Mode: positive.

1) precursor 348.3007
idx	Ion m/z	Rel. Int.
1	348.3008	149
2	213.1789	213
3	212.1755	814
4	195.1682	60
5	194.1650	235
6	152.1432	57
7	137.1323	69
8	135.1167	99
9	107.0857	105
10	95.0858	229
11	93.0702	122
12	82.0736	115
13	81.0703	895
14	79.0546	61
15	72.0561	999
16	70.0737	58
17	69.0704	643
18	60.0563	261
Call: Low-mass fragments fit 152.1432 C10H18N+, 137.1323 C10H17+, 107.0857 C8H11+, 95.0858 C7H11+, 93.0702 C7H9+, 81.0703 C6H9+, 79.0546 C6H7+, 69.0704 C5H9+. No formula scored well. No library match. Retention time: 307 s.

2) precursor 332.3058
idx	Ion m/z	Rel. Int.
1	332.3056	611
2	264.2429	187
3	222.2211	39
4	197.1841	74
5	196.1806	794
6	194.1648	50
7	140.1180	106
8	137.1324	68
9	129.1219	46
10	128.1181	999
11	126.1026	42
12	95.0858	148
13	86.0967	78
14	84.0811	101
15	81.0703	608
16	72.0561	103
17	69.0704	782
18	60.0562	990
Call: Low-mass fragments fit 140.1180 C7H14N3+, 137.1324 C10H17+, 128.1181 C6H14N3+, 95.0858 C7H11+, 86.0967 C5H12N+, 84.0811 C5H10N+, 81.0703 C6H9+, 69.0704 C5H9+. No formula scored well. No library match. Retention time: 311 s.

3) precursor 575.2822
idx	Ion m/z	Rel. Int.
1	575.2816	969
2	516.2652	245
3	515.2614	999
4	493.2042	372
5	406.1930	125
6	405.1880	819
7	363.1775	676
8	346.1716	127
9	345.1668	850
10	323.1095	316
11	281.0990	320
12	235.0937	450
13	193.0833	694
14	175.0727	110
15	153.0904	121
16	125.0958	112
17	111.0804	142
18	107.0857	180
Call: Low-mass fragments fit 111.0804 C7H11O+, 107.0857 C8H11+. No formula scored well. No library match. Retention time: 299 s.

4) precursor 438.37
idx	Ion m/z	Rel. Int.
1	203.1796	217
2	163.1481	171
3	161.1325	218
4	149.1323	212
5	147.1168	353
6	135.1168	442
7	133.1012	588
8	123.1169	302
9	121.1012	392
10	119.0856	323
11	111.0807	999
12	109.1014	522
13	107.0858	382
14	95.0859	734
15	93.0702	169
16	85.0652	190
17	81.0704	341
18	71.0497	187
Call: Low-mass fragments fit 163.1481 C12H19+, 161.1325 C12H17+, 149.1323 C11H17+, 147.1168 C11H15+, 133.1012 C10H13+, 123.1169 C9H15+, 119.0856 C9H11+, 111.0807 C7H11O+, 109.1014 C8H13+, 107.0858 C8H11+, 95.0859 C7H11+, 93.0702 C7H9+, 85.0652 C5H9O+, 81.0704 C6H9+, 71.0497 C4H7O+. No formula scored well. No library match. Retention time: 308 s.

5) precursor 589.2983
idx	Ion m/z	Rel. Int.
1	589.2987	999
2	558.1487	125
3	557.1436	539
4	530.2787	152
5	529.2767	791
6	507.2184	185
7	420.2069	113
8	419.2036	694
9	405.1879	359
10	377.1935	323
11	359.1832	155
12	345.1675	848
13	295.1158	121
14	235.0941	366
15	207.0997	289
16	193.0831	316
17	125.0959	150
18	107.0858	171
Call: Low-mass fragments fit 107.0858 C8H11+. No formula scored well. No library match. Retention time: 313 s.

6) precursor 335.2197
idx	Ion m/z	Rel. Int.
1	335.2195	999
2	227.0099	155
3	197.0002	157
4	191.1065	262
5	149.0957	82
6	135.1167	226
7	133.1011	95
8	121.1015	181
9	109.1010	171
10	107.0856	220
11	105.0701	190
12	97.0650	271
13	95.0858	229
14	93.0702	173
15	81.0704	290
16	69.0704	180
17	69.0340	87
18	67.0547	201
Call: Low-mass fragments fit 133.1011 C10H13+, 109.1010 C8H13+, 107.0856 C8H11+, 105.0701 C8H9+, 97.0650 C6H9O+, 95.0858 C7H11+, 93.0702 C7H9+, 81.0704 C6H9+, 69.0704 C5H9+, 69.0340 C4H5O+, 67.0547 C5H7+. No formula scored well. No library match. Retention time: 302 s.

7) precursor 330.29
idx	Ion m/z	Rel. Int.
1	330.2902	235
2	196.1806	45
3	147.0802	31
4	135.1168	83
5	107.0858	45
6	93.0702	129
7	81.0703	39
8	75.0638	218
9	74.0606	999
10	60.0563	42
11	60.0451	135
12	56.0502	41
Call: Low-mass fragments fit 93.0702 C7H9+, 74.0606 C3H8NO+, 60.0451 C2H6NO+. No formula scored well. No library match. Retention time: 312 s.

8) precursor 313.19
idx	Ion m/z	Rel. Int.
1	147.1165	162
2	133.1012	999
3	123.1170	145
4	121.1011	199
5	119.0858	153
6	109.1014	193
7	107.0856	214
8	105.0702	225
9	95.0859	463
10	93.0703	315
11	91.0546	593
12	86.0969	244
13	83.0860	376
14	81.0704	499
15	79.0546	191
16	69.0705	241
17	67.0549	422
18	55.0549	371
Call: Low-mass fragments fit 147.1165 C11H15+, 133.1012 C10H13+, 123.1170 C9H15+, 119.0858 C9H11+, 109.1014 C8H13+, 107.0856 C8H11+, 105.0702 C8H9+, 95.0859 C7H11+, 93.0703 C7H9+, 91.0546 C7H7+, 86.0969 C5H12N+, 83.0860 C6H11+, 81.0704 C6H9+, 79.0546 C6H7+, 69.0705 C5H9+, 67.0549 C5H7+, 55.0549 C4H7+. No formula scored well. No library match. Retention time: 308 s.

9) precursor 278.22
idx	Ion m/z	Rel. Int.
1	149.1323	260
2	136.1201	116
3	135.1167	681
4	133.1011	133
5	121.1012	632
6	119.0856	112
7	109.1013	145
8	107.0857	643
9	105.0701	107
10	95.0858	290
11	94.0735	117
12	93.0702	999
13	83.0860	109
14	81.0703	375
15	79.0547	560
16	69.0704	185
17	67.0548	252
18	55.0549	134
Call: Composition C18H29O2+; not identified further. What was isolated is the M+1 isotope of that ion. (p = 0.92). Retention time: 318 s.

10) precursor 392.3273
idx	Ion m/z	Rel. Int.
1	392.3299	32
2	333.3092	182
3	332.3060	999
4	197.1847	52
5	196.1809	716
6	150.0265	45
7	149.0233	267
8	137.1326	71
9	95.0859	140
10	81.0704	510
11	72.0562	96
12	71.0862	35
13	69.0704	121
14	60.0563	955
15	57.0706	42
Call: Low-mass fragments fit 137.1326 C10H17+, 95.0859 C7H11+, 81.0704 C6H9+, 69.0704 C5H9+. No formula scored well. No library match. Retention time: 305 s.

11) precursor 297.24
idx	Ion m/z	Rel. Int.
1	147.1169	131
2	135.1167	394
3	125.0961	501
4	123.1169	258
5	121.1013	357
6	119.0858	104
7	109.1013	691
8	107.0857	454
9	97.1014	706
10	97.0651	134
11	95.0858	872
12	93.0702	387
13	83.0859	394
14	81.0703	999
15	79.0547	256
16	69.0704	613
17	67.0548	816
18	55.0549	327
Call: Low-mass fragments fit 97.1014 C7H13+, 97.0651 C6H9O+, 95.0858 C7H11+, 93.0702 C7H9+, 83.0859 C6H11+, 81.0703 C6H9+, 79.0547 C6H7+, 69.0704 C5H9+, 67.0548 C5H7+, 55.0549 C4H7+. No formula scored well. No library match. Retention time: 297 s.

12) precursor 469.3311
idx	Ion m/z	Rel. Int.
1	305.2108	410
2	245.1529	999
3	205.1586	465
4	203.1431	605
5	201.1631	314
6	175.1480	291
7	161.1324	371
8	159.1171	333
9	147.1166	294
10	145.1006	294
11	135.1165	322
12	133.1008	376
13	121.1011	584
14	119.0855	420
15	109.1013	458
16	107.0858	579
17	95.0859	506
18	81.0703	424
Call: Low-mass fragments fit 161.1324 C12H17+, 159.1171 C12H15+, 147.1166 C11H15+, 133.1008 C10H13+, 119.0855 C9H11+, 109.1013 C8H13+, 107.0858 C8H11+, 95.0859 C7H11+, 81.0703 C6H9+. No formula scored well. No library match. Retention time: 310 s.

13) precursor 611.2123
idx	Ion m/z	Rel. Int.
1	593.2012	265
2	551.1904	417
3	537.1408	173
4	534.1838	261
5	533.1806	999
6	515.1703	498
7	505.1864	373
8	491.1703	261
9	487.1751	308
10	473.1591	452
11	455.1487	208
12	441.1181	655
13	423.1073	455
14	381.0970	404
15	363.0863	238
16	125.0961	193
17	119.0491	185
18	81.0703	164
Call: Low-mass fragments fit 125.0961 C8H13O+, 81.0703 C6H9+. No formula scored well. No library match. Retention time: 312 s.

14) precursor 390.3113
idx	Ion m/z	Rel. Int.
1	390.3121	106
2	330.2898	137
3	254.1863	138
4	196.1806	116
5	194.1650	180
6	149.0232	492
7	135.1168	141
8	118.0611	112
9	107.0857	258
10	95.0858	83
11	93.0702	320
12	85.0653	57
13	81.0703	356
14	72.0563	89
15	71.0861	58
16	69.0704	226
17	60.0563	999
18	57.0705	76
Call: Low-mass fragments fit 107.0857 C8H11+, 95.0858 C7H11+, 93.0702 C7H9+, 85.0653 C5H9O+, 81.0703 C6H9+, 71.0861 C5H11+, 69.0704 C5H9+, 57.0705 C4H9+. No formula scored well. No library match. Retention time: 300 s.

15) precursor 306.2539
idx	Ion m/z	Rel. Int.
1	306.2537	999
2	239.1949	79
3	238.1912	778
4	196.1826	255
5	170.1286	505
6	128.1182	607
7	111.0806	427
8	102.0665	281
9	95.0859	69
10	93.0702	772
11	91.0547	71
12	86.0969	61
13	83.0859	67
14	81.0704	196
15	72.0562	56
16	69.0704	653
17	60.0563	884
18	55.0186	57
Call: Low-mass fragments fit 170.1286 C8H16N3O+, 128.1182 C6H14N3+, 111.0806 C7H11O+, 102.0665 C3H8N3O+, 95.0859 C7H11+, 93.0702 C7H9+, 91.0547 C7H7+, 86.0969 C5H12N+, 83.0859 C6H11+, 81.0704 C6H9+, 69.0704 C5H9+, 55.0186 C3H3O+. No formula scored well. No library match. Retention time: 312 s.

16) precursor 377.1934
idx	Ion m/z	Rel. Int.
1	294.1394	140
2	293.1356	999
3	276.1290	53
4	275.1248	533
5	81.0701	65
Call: Low-mass fragments fit 81.0701 C6H9+. No formula scored well. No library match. Retention time: 310 s.

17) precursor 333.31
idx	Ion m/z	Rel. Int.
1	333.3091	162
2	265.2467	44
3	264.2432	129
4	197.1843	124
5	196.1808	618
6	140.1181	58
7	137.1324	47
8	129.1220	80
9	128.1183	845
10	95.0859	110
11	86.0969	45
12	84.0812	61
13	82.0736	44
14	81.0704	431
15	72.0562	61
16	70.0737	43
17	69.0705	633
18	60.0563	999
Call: Low-mass fragments fit 128.1183 C6H14N3+, 95.0859 C7H11+, 84.0812 C5H10N+, 81.0704 C6H9+, 69.0705 C5H9+. No formula scored well. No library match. Retention time: 314 s.

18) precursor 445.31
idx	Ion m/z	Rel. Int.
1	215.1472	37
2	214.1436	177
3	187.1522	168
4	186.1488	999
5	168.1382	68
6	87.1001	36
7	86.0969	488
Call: Low-mass fragments fit 86.0969 C5H12N+. No formula scored well. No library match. Retention time: 303 s.

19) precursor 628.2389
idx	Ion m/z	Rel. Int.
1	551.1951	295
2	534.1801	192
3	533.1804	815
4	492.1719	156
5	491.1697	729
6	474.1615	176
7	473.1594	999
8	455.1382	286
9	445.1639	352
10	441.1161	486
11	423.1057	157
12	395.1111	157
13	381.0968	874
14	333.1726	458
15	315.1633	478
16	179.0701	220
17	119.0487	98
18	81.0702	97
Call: Low-mass fragments fit 81.0702 C6H9+. No formula scored well. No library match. Retention time: 318 s.

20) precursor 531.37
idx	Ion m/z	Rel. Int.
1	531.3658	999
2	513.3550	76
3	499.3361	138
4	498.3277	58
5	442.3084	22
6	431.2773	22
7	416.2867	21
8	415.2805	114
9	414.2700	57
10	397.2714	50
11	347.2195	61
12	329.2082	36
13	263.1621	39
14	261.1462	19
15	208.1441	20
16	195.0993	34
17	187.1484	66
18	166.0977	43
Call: Low-mass fragments fit 166.0977 C8H12N3O+. No formula scored well. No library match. Retention time: 310 s.

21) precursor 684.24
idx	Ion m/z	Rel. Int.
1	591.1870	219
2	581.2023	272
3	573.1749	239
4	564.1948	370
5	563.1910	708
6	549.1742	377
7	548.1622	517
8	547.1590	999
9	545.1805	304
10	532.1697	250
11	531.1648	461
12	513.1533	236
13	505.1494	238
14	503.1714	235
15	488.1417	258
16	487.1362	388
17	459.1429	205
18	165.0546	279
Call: Ion formula probably C35H39O14+. What was isolated is the M+1 isotope of that ion. (p = 0.67). Retention time: 308 s.

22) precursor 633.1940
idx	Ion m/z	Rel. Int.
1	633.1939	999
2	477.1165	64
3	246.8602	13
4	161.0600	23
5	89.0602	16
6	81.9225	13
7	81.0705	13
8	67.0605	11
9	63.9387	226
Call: Low-mass fragments fit 89.0602 C4H9O2+, 81.0705 C6H9+. No formula scored well. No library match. Retention time: 297 s.

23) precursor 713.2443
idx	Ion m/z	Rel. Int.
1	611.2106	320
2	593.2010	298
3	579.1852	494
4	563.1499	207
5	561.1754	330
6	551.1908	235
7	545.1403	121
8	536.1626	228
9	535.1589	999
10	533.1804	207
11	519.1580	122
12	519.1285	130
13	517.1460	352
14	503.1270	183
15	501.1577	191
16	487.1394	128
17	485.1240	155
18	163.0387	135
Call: No formula scored well. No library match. Retention time: 298 s.

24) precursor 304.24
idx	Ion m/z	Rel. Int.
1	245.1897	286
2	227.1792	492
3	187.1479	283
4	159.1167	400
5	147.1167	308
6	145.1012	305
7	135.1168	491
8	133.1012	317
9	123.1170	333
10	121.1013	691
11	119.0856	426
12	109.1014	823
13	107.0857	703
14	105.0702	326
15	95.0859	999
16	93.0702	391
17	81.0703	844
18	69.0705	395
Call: Low-mass fragments fit 159.1167 C12H15+, 147.1167 C11H15+, 145.1012 C11H13+, 133.1012 C10H13+, 123.1170 C9H15+, 119.0856 C9H11+, 109.1014 C8H13+, 107.0857 C8H11+, 105.0702 C8H9+, 95.0859 C7H11+, 93.0702 C7H9+, 81.0703 C6H9+, 69.0705 C5H9+. No formula scored well. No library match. Retention time: 304 s.

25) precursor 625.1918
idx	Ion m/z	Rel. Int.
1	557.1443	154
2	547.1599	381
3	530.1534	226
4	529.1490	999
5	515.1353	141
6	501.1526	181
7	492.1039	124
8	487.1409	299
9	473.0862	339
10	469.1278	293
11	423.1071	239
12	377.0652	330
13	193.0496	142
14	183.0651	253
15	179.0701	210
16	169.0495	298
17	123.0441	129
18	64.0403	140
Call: Low-mass fragments fit 123.0441 C7H7O2+. No formula scored well. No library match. Retention time: 308 s.

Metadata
Organism or sample type: Euphorbiaceae
Instrument: Q-Exactive Plus
Preparation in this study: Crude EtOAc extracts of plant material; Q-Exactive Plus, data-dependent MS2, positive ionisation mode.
Run details: material: plant crude extract; extract: ethyl acetate; setting: New Caledonia; method: Q-Exactive Plus, ddMS2, positive mode
Title: New Caledonian Euphorbiaceae part1
MassIVE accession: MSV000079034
